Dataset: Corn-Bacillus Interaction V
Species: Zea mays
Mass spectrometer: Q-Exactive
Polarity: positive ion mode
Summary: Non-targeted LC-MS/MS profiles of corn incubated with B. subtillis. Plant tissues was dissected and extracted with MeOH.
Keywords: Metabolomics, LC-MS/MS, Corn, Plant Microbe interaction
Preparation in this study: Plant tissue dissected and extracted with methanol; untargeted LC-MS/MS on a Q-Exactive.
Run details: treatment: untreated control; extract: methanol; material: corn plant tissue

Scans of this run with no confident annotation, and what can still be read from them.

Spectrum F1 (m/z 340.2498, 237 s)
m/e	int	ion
81.0702	47	C6H9+
85.0650	52	C5H9O+
93.0699	41	C7H9+
95.0857	45	C7H11+
109.1012	89	C8H13+
119.0856	51	C9H11+
122.0602	159	C7H8NO+
137.0980	74
140.0706	68	C7H10NO2+
154.1228	224	C9H16NO+
186.1490	612	C10H20NO2+
187.1521	62
232.1703	55
260.1646	61	C16H22NO2+
264.1957	222	C16H26NO2+
292.1906	107	C17H26NO3+
296.2214	137	C17H30NO3+
324.2169	1000	C18H30NO4+
Best ion formula, uncertain: C19H34NO4+. This scan alone may not settle the call.

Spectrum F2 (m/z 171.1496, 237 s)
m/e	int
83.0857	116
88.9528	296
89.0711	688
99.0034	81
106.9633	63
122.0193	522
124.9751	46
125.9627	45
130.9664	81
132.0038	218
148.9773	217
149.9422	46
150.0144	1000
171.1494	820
Best ion formula, uncertain: C9H19N2O+. This spectrum alone may not be enough to confirm it. Much of the strong signal is not assigned to this ion.

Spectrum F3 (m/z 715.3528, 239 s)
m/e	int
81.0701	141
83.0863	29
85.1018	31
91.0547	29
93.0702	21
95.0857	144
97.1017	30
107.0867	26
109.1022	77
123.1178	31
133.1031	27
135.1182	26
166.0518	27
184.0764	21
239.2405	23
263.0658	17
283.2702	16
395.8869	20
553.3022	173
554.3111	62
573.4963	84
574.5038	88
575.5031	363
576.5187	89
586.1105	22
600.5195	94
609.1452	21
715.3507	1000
The ion is C33H56NaO15+. This scan alone may not settle the call.

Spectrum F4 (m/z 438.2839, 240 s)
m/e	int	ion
268.1909	82	C15H26NO3+
282.1674	1000	C13H25NNaO4+
283.1706	183
377.2303	50	C20H34NaO5+
438.2833	246	C22H41NNaO6+ (precursor)
Ion C22H41NNaO6+, likely [M+Na]+ of C22H41NO6; structure open. Another ion of the same compound would help confirm this.

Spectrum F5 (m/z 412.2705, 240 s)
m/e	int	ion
79.0550	94	C6H7+
81.0344	184	C5H5O+
81.0701	416	C6H9+
83.0864	217	C6H11+
93.0707	101	C7H9+
95.0863	166	C7H11+
97.1021	106	C7H13+
105.0704	83	C8H9+
107.0864	85	C8H11+
109.0658	76	C7H9O+
114.0923	163	C6H12NO+
121.1022	90	C9H13+
123.0820	73
123.1177	77	C9H15+
125.0970	97	C8H13O+
150.1291	86	C10H16N+
160.0983	103
163.1135	74
178.1248	77
193.1225	512	C12H17O2+
196.1334	1000	C11H18NO2+
197.1382	102
203.1304	73
212.1297	153	C11H18NO3+
214.1476	207
224.1310	99
225.1525	288	C16H19N+•
228.1601	680	C12H22NO3+
228.9810	93
246.9919	98
254.1760	358	C14H24NO3+
255.1810	74
256.1584	277
274.1684	294
305.2166	320
306.2194	85
Best ion formula, uncertain: C22H38NO6+.

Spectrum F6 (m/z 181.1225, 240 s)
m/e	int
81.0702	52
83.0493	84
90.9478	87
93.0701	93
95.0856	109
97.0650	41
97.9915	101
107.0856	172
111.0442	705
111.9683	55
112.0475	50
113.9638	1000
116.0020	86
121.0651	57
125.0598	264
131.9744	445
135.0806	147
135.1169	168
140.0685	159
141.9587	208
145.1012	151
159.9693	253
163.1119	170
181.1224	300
Ion C11H17O2+, likely [M+H]+ of C11H16O2; structure open.

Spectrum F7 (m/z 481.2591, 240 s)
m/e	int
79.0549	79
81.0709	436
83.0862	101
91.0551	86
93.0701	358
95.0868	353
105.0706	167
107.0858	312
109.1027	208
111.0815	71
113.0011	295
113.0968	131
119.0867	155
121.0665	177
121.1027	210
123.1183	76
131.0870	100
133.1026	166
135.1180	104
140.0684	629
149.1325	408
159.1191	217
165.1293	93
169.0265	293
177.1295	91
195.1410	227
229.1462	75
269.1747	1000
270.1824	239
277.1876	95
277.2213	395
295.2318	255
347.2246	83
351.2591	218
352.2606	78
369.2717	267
Fragments with one fitting formula: 149.1325 C11H17+, 135.1180 C10H15+, 119.0867 C9H11+, 113.0968 C7H13O+, 111.0815 C7H11O+, 107.0858 C8H11+, 105.0706 C8H9+, 95.0868 C7H11+, 93.0701 C7H9+, 91.0551 C7H7+, 83.0862 C6H11+, 81.0709 C6H9+, 79.0549 C6H7+. No confident formula. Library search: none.

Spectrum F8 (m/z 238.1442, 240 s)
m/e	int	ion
136.1122	47	C9H14N+
178.1227	1000	C11H16NO+
179.1262	145
238.1438	788	C13H20NO3+ (precursor)
Ion C13H20NO3+, likely [M+H]+ of C13H19NO3; structure open.

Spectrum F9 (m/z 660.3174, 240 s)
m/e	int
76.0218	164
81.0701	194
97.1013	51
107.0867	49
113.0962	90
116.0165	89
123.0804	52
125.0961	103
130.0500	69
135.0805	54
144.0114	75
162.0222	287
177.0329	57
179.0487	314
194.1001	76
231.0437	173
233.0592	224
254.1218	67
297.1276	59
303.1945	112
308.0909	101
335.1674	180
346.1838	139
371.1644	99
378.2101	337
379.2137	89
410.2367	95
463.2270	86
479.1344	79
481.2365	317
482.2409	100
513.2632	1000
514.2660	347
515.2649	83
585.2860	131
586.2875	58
Precursor loses C2H5NO2 to 585.2860. Fragments with one fitting formula: 130.0500 C5H8NO3+, 97.1013 C7H13+, 81.0701 C6H9+. No confident formula. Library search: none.

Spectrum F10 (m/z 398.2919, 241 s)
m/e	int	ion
79.0504	49
79.0550	75	C6H7+
81.0701	326	C6H9+
85.1018	62	C6H13+
95.0864	64	C7H11+
97.1021	46	C7H13+
97.9187	50
101.0606	87	C5H9O2+
105.0709	54	C8H9+
107.0863	46	C8H11+
111.0453	238	C6H7O2+
121.0656	72	C8H9O+
123.0812	72	C8H11O+
123.1180	69	C9H15+
129.0564	231	C9H7N+•
135.1182	47
147.0665	80	C6H11O4+
149.0976	58
182.1924	57
194.1181	55	C11H16NO2+
210.1514	82
212.2038	58
226.1466	81
242.1750	1000	C13H24NO3+
243.1808	92
252.1616	70	C14H22NO3+
256.2299	109
260.1896	200
284.1338	283
305.2161	246
306.2186	53
326.1446	206
338.2687	61	C20H36NO3+
363.2207	59
366.2676	81
398.2949	203	C22H40NO5+ (precursor)
Best ion formula, uncertain: C22H40NO5+.

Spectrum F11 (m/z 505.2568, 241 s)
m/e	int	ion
79.0544	82	C6H7+
81.0701	136	C6H9+
91.0544	79	C7H7+
93.0700	136	C7H9+
95.0856	120	C7H11+
98.9842	79	H4O4P+
105.0711	107	C8H9+
107.0858	119	C8H11+
109.1026	55
119.0857	140	C9H11+
121.1028	128
129.0549	83	C6H9O3+
131.0859	112	C10H11+
133.1030	120
135.1185	120
145.1033	58
147.1169	117	C11H15+
149.1328	75	C11H17+
152.0569	463
155.0128	55
159.1171	98	C12H15+
161.1348	156
163.1507	56
171.1172	81	C13H15+
173.1325	70	C13H17+
175.1508	104
185.1325	88	C14H17+
215.1796	74	C16H23+
217.1954	124	C16H25+
241.1953	349	C18H25+
242.1988	104
259.2057	187	C18H27O+
315.2376	58
333.2425	1000	C21H33O3+
334.2455	279
349.2440	63
Likely the lipid LPG 18:4 (C24H41O9P, [M+H]+).

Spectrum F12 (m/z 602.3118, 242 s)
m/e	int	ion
81.0708	82	C6H9+
93.0710	46	C7H9+
95.0855	78	C7H11+
116.0177	48	C4H6NOS+
122.0280	44	C3H8NO2S+
170.1001	90	C9H16NS+
224.1134	45	C8H18NO6+
231.0472	56
242.0874	45	C7H16NO8+
242.1215	217	C12H20NO2S+
272.1189	101	C18H14N3+
277.2160	78	C18H29O2+
295.2303	42
334.2254	45
344.1462	144
345.1489	42
352.2304	176	C20H34NO2S+
370.2487	65	C22H32N3O2+
424.2240	62
455.1992	48
455.2577	1000
456.2611	324
457.2669	56
527.2904	70
Best ion formula, uncertain: C28H48N3O9S+. This spectrum alone may not be enough to confirm it.

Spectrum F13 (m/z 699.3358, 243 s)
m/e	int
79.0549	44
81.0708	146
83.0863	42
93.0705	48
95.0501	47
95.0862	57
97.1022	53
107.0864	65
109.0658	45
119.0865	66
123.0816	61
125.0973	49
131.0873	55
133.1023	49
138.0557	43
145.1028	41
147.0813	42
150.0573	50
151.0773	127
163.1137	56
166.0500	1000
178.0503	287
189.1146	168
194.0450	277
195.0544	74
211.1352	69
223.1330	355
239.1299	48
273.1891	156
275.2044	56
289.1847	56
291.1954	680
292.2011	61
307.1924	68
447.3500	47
Fragments with one fitting formula: 123.0816 C8H11O+, 119.0865 C9H11+, 107.0864 C8H11+, 97.1022 C7H13+, 95.0862 C7H11+, 81.0708 C6H9+. No confident formula. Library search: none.

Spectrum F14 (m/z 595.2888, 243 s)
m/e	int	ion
79.0545	93	C6H7+
81.0701	247	C6H9+
83.0864	42	C6H11+
91.0544	66	C7H7+
93.0700	158	C7H9+
95.0857	247	C7H11+
98.9853	44	H4O4P+
105.0702	78	C8H9+
107.0856	106	C8H11+
109.1014	126	C8H13+
119.0871	62
121.1015	126	C9H13+
123.1184	44
131.0872	53
133.1013	85	C10H13+
135.1171	133	C10H15+
145.1028	49
147.1188	42
149.1346	70
155.0127	46
159.1192	68
161.1349	49
163.1504	46
173.1332	64	C13H17+
184.0738	151	C9H12O4+•
243.2111	157	C18H27+
261.2214	145	C18H29O+
317.2528	55
335.2200	42	C20H31O4+
335.2581	1000	C21H35O3+
336.2618	267
447.3553	49
Likely the lipid LPI 18:3 (C27H47O12P, [M+H]+).

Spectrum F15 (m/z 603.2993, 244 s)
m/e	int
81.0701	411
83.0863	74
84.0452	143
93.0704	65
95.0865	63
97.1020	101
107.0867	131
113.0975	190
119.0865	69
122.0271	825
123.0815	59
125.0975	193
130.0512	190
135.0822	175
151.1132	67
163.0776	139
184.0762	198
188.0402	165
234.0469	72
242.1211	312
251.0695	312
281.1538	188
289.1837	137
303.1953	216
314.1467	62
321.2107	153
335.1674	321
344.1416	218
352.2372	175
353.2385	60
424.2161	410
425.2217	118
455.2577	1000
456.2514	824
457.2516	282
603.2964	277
Fragments with one fitting formula: 123.0815 C8H11O+, 119.0865 C9H11+, 107.0867 C8H11+, 97.1020 C7H13+, 95.0865 C7H11+, 93.0704 C7H9+, 84.0452 C4H6NO+, 83.0863 C6H11+, 81.0701 C6H9+. No confident formula. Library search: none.
